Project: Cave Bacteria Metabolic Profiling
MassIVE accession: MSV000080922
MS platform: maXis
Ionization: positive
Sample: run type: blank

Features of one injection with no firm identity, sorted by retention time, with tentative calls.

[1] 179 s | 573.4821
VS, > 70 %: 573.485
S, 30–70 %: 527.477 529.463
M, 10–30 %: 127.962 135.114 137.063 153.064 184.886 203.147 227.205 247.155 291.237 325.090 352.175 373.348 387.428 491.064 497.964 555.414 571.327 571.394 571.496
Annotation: Losses from the precursor: CH2O2 to 527.477.

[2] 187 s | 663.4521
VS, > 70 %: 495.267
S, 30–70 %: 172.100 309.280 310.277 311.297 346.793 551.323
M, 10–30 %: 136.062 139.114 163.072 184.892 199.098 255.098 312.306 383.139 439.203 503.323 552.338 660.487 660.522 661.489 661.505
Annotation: Ion formula probably C42H64O4P+. This scan alone may not settle the call.

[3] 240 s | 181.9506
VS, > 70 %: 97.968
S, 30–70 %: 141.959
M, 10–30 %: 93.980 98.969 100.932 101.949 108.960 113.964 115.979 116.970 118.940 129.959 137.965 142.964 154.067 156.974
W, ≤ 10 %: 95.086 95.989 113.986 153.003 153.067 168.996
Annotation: Reads as inorganic or metal-containing ion. This scan alone may not settle the call.

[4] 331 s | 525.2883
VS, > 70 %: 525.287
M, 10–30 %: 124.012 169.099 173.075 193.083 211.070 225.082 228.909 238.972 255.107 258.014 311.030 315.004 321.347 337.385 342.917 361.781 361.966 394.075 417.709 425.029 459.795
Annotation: Ion formula probably C22H46NaO12+. Another ion of the same compound would help confirm this.

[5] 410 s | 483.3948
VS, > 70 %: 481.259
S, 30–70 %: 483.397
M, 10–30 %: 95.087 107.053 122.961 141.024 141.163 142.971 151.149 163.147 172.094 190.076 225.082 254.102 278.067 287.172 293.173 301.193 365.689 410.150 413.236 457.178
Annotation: Low-mass fragments fit 151.149 C11H19+, 141.163 C10H21+, 95.087 C7H11+.

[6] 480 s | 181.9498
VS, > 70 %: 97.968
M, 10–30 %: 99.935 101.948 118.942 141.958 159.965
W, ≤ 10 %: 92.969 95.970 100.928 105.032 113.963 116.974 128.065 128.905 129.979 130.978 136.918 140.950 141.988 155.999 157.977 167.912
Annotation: Reads as inorganic or metal-containing ion. This scan alone may not settle the call.

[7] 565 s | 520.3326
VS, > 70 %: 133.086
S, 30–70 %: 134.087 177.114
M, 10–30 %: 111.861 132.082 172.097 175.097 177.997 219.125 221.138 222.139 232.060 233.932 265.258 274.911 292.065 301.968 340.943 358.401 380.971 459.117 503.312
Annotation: Ion formula probably C22H50NO12+.

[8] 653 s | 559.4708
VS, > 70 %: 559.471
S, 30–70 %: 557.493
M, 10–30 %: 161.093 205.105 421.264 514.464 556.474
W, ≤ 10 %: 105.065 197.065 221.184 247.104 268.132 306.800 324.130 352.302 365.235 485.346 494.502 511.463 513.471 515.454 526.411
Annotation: No confident match or formula.

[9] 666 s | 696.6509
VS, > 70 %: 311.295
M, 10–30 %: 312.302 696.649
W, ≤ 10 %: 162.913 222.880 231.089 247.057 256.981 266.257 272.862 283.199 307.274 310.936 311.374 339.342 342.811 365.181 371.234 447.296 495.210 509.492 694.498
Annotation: Ion formula probably C43H86NO5+.
Possible structures for C43H86NO5 [M]+ (probability): 2-hydroxyethyl-methyl-bis(2-octadecanoyloxyethyl)azanium, CCCCCCCCCCCCCCCCCC(=O)OCC[N+](C)(CCO)CCOC(=O)CCCCCCCCCCCCCCCCC: 0.14; something else: 0.86

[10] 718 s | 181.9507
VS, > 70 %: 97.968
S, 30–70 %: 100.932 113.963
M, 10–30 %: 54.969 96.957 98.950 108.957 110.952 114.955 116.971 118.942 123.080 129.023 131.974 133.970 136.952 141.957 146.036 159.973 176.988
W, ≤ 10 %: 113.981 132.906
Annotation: Reads as inorganic or metal-containing ion. This scan alone may not settle the call.

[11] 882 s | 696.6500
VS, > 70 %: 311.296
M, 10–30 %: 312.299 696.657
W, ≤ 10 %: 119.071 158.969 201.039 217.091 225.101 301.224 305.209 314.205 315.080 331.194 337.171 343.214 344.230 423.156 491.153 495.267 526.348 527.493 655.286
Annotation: Ion formula probably C43H86NO5+.
Possible structures for C43H86NO5 [M]+ (probability): 2-hydroxyethyl-methyl-bis(2-octadecanoyloxyethyl)azanium, CCCCCCCCCCCCCCCCCC(=O)OCC[N+](C)(CCO)CCOC(=O)CCCCCCCCCCCCCCCCC: 0.14; something else: 0.86

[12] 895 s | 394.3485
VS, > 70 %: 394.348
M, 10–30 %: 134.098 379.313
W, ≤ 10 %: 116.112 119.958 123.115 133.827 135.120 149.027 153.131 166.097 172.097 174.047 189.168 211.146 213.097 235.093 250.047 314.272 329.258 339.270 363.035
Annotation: Ion formula probably C28H44N+. This scan alone may not settle the call.

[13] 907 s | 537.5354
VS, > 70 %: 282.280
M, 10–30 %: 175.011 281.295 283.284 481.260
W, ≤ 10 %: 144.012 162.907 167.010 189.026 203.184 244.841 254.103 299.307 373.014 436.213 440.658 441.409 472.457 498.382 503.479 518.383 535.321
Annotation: Ion C34H69N2O2+, likely [M+H]+ of C34H68N2O2; structure open. This scan alone may not settle the call.
Possible structures for C34H68N2O2 [M+H]+ (probability): N-[2-(hexadecanoylamino)ethyl]hexadecanamide, CCCCCCCCCCCCCCCC(=O)NCCNC(=O)CCCCCCCCCCCCCCC: 0.24; 2-hexyl-N-[2-(2-hexyldecanoylamino)ethyl]decanamide, CCCCCCCCC(CCCCCC)C(=O)NCCNC(=O)C(CCCCCC)CCCCCCCC: 0.05; something else: 0.71

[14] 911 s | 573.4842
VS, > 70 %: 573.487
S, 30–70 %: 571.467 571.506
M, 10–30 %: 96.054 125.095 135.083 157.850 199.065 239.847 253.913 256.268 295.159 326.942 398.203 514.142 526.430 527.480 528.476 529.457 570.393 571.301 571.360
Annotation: Losses from the precursor: CH2O2 to 527.480.

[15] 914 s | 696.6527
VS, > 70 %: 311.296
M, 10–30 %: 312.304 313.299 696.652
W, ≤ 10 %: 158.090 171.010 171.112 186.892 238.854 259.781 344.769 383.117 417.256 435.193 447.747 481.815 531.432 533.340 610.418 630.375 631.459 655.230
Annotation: Ion formula probably C43H86NO5+.
Possible structures for C43H86NO5 [M]+ (probability): 2-hydroxyethyl-methyl-bis(2-octadecanoyloxyethyl)azanium, CCCCCCCCCCCCCCCCCC(=O)OCC[N+](C)(CCO)CCOC(=O)CCCCCCCCCCCCCCCCC: 0.10; something else: 0.90
